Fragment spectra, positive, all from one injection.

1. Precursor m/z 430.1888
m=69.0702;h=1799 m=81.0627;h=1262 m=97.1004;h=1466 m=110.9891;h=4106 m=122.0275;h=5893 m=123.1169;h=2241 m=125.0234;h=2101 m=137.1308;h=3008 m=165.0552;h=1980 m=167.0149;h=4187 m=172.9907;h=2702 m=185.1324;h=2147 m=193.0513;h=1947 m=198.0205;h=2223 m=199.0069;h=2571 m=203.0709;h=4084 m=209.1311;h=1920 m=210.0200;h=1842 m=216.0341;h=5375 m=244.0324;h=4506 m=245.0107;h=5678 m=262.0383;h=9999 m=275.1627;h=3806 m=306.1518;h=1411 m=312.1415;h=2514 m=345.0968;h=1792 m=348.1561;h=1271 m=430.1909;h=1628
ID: Low-mass fragments fit 125.0234 C6H5O3+, 123.1169 C9H15+, 97.1004 C7H13+, 69.0702 C5H9+. No confident formula. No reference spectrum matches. Eluted at 376 s.

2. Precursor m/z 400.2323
m=41.0378;h=985(C3H5+) m=43.0171;h=4294(C2H3O+) m=43.0532;h=1071(C3H7+) m=44.0490;h=323 m=55.0538;h=6015(C4H7+) m=57.0691;h=980(C4H9+) m=62.0588;h=2230 m=69.0690;h=4455(C5H9+) m=70.0651;h=1705(C4H8N+) m=74.0599;h=2264(C3H8NO+) m=83.0854;h=6567(C6H11+) m=83.1105;h=349 m=84.8993;h=806 m=85.0278;h=1007(C4H5O2+) m=85.0624;h=609 m=94.0281;h=777(C5H4NO+) m=97.1013;h=5004(C7H13+) m=107.0850;h=771(C8H11+) m=177.0185;h=864(C9H5O4+) m=192.0701;h=338 m=195.0268;h=646 m=200.2005;h=9999(C12H26NO+) m=209.9979;h=339 m=223.1691;h=1434(C14H23O2+)
ID: Best ion formula, uncertain: C20H34NO7+. Eluted at 399 s.
Candidates for C20H30O7 [M+NH4]+, with the chance of each: CC1CCCCCCCCCC(OC(=O)CCC(=O)O)C(=O)C=CC(=O)O1, p=0.11; none of these, p=0.89

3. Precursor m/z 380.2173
m=72.0809;h=1229(C4H10N+) m=136.0762;h=411(C8H10NO+) m=171.1489;h=6391(C9H19N2O+) m=182.0815;h=1445(C9H12NO3+) m=199.1435;h=9999(C10H19N2O2+) m=281.1506;h=839 m=380.2176;h=2444(C19H30N3O5+ (precursor))
ID: Tentatively Val-Val-Tyr, CC(C)C(N)C(=O)NC(C(=O)NC(Cc1ccc(O)cc1)C(=O)O)C(C)C or a related isomer (C19H29N3O5, [M+H]+). Likely class: Polypeptides. Eluted at 242 s.
Candidates for C19H29N3O5 [M+H]+, with the chance of each: Val-Val-Tyr, CC(C)C(N)C(=O)NC(C(=O)NC(Cc1ccc(O)cc1)C(=O)O)C(C)C, p=0.67; none of these, p=0.33

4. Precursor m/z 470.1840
m=44.0486;h=511(C2H6N+) m=69.0329;h=588(C4H5O+) m=113.0590;h=2002(C6H9O2+) m=122.0281;h=826 m=149.0532;h=621 m=156.0613;h=389 m=157.0293;h=886 m=157.1133;h=398 m=175.1115;h=590(C12H15O+) m=182.0616;h=579 m=188.0354;h=472 m=190.0526;h=1656(C7H12NO3S+) m=209.0935;h=1645 m=212.0668;h=362 m=213.0746;h=619(C10H13O5+) m=227.1037;h=1465 m=228.0682;h=1822(C10H14NO3S+) m=245.1166;h=9701(C15H17O3+) m=263.1220;h=1195 m=264.0898;h=1235(C10H18NO5S+) m=296.0950;h=2693(C14H18NO4S+) m=331.1408;h=1247(C12H27O8S+) m=348.1238;h=1106(C15H24O7S+•) m=366.1353;h=2481(C18H24NO5S+) m=452.1725;h=9999(C22H30NO7S+ (H2O lost)) m=452.4471;h=438 m=453.1687;h=474 m=470.1834;h=6938(C22H32NO8S+ (precursor))
ID: Best ion formula, uncertain: C22H32NO8S+. Eluted at 331 s.

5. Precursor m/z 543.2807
m=72.0804;h=6484(C4H10N+) m=136.0730;h=963 m=182.0792;h=693 m=182.1684;h=353 m=199.1413;h=1062 m=235.1427;h=5253(C13H19N2O2+) m=235.1728;h=327 m=235.8907;h=610 m=235.9477;h=536 m=236.1481;h=606 m=261.8622;h=363 m=263.1393;h=6537(C14H19N2O3+) m=263.3229;h=555 m=279.8889;h=391 m=281.1501;h=9999 m=362.2061;h=2001(C19H28N3O4+) m=497.2776;h=529 m=543.2847;h=338(C28H39N4O7+ (precursor))
ID: C28H39N4O7+; most likely C28H38N4O7 as [M+H]+. No structure assigned. Eluted at 302 s.
Candidates for C28H38N4O7 [M+H]+, with the chance of each: CC(C)C(NC(=O)C(N)Cc1ccc(O)cc1)C(=O)NC(C(=O)NC(Cc1ccc(O)cc1)C(=O)O)C(C)C (in silico), p=0.19; none of these, p=0.81

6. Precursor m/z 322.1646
m=43.0172;h=9115(C2H3O+) m=44.0492;h=3054(C2H6N+) m=68.9974;h=3589(C3HO2+) m=69.0336;h=7353(C4H5O+) m=70.0280;h=3066(C3H4NO+) m=71.0490;h=3310(C4H7O+) m=83.0499;h=4353 m=91.0547;h=7836(C7H7+) m=93.0697;h=3359(C7H9+) m=107.0476;h=2925 m=108.0811;h=4987(C7H10N+) m=109.0640;h=8495(C7H9O+) m=111.0440;h=3444(C6H7O2+) m=112.0823;h=3313 m=119.0852;h=9999(C9H11+) m=121.0645;h=5375(C8H9O+) m=121.1019;h=3877 m=126.0922;h=9701 m=129.0714;h=3928 m=135.0807;h=4116(C9H11O+) m=137.0597;h=8202(C8H9O2+) m=143.0859;h=3125(C11H11+) m=156.0918;h=3288 m=159.0780;h=6601 m=160.0866;h=2998 m=163.1114;h=2951(C11H15O+) m=169.0612;h=2890 m=184.0867;h=5268
ID: Best ion formula, uncertain: C17H24NO5+. Eluted at 271 s.
Candidates for C17H20O5 [M+NH4]+, with the chance of each: Oleocanthal, CC=C(C=O)C(CC=O)CC(=O)OCCc1ccc(O)cc1, p=0.25; none of these, p=0.75

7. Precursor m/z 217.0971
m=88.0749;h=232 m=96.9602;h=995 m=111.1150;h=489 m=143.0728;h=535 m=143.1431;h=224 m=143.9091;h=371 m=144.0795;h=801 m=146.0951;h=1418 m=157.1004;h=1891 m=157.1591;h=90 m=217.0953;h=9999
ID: Best ion formula, uncertain: C12H13N2O2+. Eluted at 363 s.

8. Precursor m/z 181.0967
m=47.9932;h=1042 m=72.9866;h=444 m=93.0426;h=818 m=94.0629;h=309 m=96.0782;h=336 m=102.9961;h=495 m=111.0416;h=499 m=122.0836;h=1659(C7H10N2+•) m=135.0910;h=9999(C8H11N2+ (CH2O2 lost)) m=136.0985;h=1323(C8H12N2+•) m=137.1069;h=301 m=153.1007;h=634 m=163.0859;h=2478(C9H11N2O+ (H2O lost)) m=181.0973;h=857(C9H13N2O2+ (precursor))
ID: Composition C9H13N2O2+; not identified further. This scan alone may not settle the call. Eluted at 225 s.

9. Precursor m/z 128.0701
m=41.0378;h=9999(C3H5+ (C3H5NO2 lost)) m=42.0340;h=1849(C2H4N+ (C4H6O2 lost)) m=43.0528;h=1825 m=53.9388;h=1936 m=55.0545;h=897(C4H7+ (C2H3NO2 lost)) m=56.0479;h=503 m=56.9635;h=1664 m=57.0455;h=1820 m=58.0645;h=5546(C3H8N+ (C3H2O2 lost)) m=58.9776;h=629 m=69.0329;h=1089(C4H5O+ (C2H5NO lost)) m=71.9520;h=1927 m=86.0602;h=1577(C4H8NO+ (C2H2O lost)) m=97.0116;h=1020 m=111.0270;h=2595
ID: C6H10NO2+; most likely C6H9NO2 as [M+H]+. No structure assigned. Eluted at 130 s.

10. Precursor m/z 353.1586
m=85.0631;h=2710 m=95.0864;h=2844 m=107.0850;h=695(C8H11+) m=111.0800;h=1398(C7H11O+) m=113.0950;h=6489(C7H13O+) m=121.1013;h=1080(C9H13+) m=135.1167;h=9999(C10H15+) m=153.1250;h=1393 m=193.0487;h=903(C10H9O4+) m=195.0296;h=2719 m=197.0445;h=1506(C9H9O5+) m=210.0686;h=1208 m=229.1233;h=811 m=237.0739;h=1682 m=253.1226;h=961(C17H17O2+) m=255.0850;h=735(C12H15O6+ (C6H10O lost)) m=258.2837;h=838 m=265.1047;h=2863 m=275.1325;h=755 m=299.1288;h=6362 m=304.2495;h=966 m=305.1362;h=3632(C17H21O5+ (CH4O2 lost)) m=317.1384;h=6918(C18H21O5+ (2 H2O lost)) m=317.9677;h=810 m=318.1425;h=1642 m=323.1466;h=721 m=335.1460;h=708 m=353.1591;h=4370(C18H25O7+ (precursor))
ID: Best ion formula, uncertain: C18H25O7+. Eluted at 382 s.

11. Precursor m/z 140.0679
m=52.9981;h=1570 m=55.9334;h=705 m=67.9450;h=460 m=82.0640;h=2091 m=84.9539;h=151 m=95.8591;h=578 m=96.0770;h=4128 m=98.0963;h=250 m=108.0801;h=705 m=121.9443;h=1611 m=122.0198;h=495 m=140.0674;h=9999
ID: Best ion formula, uncertain: C5H11NNaO2+. This scan alone may not settle the call. Eluted at 183 s.

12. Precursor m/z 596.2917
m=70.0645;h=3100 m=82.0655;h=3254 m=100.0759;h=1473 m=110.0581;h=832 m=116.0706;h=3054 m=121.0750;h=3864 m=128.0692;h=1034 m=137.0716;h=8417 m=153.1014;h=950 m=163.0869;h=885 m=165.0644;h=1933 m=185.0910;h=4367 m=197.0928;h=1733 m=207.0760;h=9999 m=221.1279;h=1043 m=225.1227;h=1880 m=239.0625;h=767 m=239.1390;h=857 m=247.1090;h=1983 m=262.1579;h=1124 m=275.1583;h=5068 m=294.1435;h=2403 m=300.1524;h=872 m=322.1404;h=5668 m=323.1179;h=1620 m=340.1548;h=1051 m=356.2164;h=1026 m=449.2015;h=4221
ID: Low-mass fragments fit 116.0706 C5H10NO2+, 100.0759 C5H10NO+, 82.0655 C5H8N+, 70.0645 C4H8N+. Commonly read as 70.0645 (proline immonium), though other structures fit. No confident formula. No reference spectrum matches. Eluted at 164 s.

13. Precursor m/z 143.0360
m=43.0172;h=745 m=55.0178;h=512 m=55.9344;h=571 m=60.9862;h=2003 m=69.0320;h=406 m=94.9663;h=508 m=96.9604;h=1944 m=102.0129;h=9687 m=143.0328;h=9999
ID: No confident formula. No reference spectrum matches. Eluted at 47 s.

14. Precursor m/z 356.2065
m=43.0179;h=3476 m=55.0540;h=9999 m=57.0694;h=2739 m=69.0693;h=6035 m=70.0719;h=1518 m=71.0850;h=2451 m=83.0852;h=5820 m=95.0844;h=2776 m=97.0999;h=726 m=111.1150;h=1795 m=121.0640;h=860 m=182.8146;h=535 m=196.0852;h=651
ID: Candidate ion formulas, none certain: C18H30NO6+ 0.68. Assuming C18H30NO6+: assigned ions: 121.0640 C8H9O+, 95.0844 C7H11+, 83.0852 C6H11+, 71.0850 C5H11+, 69.0693 C5H9+, 57.0694 C4H9+, 55.0540 C4H7+, 43.0179 C2H3O+. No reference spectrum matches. Eluted at 394 s.

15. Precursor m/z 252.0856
m=43.0176;h=899(C2H3O+) m=77.0380;h=1382(C6H5+) m=84.9602;h=1367 m=90.1102;h=305 m=118.0638;h=947(C8H8N+) m=120.0804;h=9999(C8H10N+) m=121.0828;h=360 m=128.0491;h=315 m=137.9618;h=533 m=146.0605;h=1146(C9H8NO+) m=166.0873;h=1393 m=188.0691;h=1639(C11H10NO2+ (CH2O2 + H2O lost)) m=206.0805;h=573(C11H12NO3+ (CH2O2 lost)) m=211.1422;h=809 m=215.1533;h=980
ID: C12H14NO5+; most likely C12H13NO5 as [M+H]+. No structure assigned. This scan alone may not settle the call. Eluted at 259 s.
Candidates for C12H13NO5 [M+H]+, with the chance of each: n-carboxyacetyl-d-phenylalanine, O=C(O)CC(=O)NC(Cc1ccccc1)C(=O)O, p=0.07; 4-(2-acetamido-2-carboxyethyl)benzoic acid, CC(=O)NC(Cc1ccc(C(=O)O)cc1)C(=O)O, p=0.04; none of these, p=0.89

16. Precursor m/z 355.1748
m=67.0535;h=1383(C5H7+) m=69.0337;h=399 m=81.0697;h=3816(C6H9+) m=85.0638;h=876(C5H9O+) m=95.0852;h=1208(C7H11+) m=109.0656;h=351 m=137.1317;h=9999(C10H17+) m=161.1318;h=1418(C12H17+) m=166.9970;h=522 m=195.0278;h=698(C9H7O5+) m=207.0639;h=734(C11H11O4+) m=227.1419;h=509(C16H19O+) m=236.9579;h=335 m=241.1215;h=387
ID: Best ion formula, uncertain: C18H27O7+. Eluted at 378 s.

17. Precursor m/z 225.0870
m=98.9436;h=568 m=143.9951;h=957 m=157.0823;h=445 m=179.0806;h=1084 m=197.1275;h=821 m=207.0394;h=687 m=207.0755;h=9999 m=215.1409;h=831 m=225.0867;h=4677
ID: Mass differences fit H2O to 207.0755, CH2O2 to 179.0806. Candidate ion formulas, none certain: C10H13N2O4+ 0.88. If right, neutral C10H12N2O4, [M+H]+. Assuming C10H13N2O4+: assigned ions: 207.0755 C10H11N2O3+, 179.0806 C9H11N2O2+. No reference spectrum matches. Eluted at 183 s.

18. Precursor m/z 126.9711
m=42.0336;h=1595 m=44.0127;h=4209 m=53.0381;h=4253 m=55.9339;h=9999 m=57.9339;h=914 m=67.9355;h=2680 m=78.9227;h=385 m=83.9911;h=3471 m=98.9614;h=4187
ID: No confident formula. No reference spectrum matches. Eluted at 179 s.

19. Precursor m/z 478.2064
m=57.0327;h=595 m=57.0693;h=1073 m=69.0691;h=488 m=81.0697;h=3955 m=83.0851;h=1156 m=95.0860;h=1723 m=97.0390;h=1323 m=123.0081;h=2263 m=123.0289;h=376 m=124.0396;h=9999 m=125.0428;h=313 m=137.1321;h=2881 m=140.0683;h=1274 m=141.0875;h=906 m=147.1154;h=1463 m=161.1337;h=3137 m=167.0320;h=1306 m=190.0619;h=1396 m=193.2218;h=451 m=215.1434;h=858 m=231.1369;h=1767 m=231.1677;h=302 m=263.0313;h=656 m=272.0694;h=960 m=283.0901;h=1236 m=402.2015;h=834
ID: Low-mass fragments fit 137.1321 C10H17+, 124.0396 C6H6NO2+, 97.0390 C4H5N2O+, 83.0851 C6H11+, 81.0697 C6H9+, 57.0693 C4H9+, 57.0327 C3H5O+. No confident formula. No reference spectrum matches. Eluted at 264 s.

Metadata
Sample origin: Aspergillus section Flavi
Acquired on: Agilent Quadrupole Time-of-Flight LC/MS
Preparation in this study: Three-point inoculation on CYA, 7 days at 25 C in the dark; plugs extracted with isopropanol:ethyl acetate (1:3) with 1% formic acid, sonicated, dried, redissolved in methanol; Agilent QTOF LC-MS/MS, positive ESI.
Run details: time: 7 days; medium: Czapek yeast agar (CYA); extract: isopropanol:ethyl acetate (1:3) with 1% formic acid; material: agar culture plugs
Dataset: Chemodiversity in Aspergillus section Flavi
